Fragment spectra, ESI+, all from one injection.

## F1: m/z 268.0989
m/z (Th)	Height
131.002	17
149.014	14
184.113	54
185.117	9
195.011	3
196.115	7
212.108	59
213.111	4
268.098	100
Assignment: Ion formula probably C16H14NO3+. A better scan would help confirm this. RT 315 s.
Candidates for C16H15NO4 [M+H-H2O]+, with the chance of each: Coumarin 343, O=C(O)c1cc2cc3c4c(c2oc1=O)CCCN4CCC3 30%; none of these 70%

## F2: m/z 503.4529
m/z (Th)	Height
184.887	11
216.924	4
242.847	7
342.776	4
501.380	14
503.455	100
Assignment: Ion formula C30H60N2NaO2+; adduct and structure open. Another ion of the same compound would help confirm this. RT 596 s.

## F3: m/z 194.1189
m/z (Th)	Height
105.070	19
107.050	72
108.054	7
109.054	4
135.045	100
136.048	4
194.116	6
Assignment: Ion formula probably C11H16NO2+. RT 14 s.

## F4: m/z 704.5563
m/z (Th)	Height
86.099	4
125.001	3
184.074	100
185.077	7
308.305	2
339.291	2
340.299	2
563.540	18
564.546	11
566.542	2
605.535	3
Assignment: Ion formula probably C39H79NO7P+. Class: Glycerophospholipids. RT 506 s.

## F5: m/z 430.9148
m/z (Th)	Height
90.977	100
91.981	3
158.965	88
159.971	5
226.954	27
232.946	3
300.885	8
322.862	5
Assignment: Likely inorganic or metal-containing ion. RT 13 s.

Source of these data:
Organism: Homo sapiens
Acquired on: maXis
Study design: Saliva from ten healthy volunteers was collected at nine time points over a day, with some time points taken before and after tooth brushing. The study profiles saliva metabolite variation over time and with brushing.
Preparation in this study: Saliva extracted with standard methanol extraction; C18 reversed-phase UHPLC, Bruker maXis Impact, positive mode LC-MS/MS, 12 min gradient.
Material: standard mix
Run type: standard
Extract: methanol
Project: SEED - Saliva Metabolomics
Accession: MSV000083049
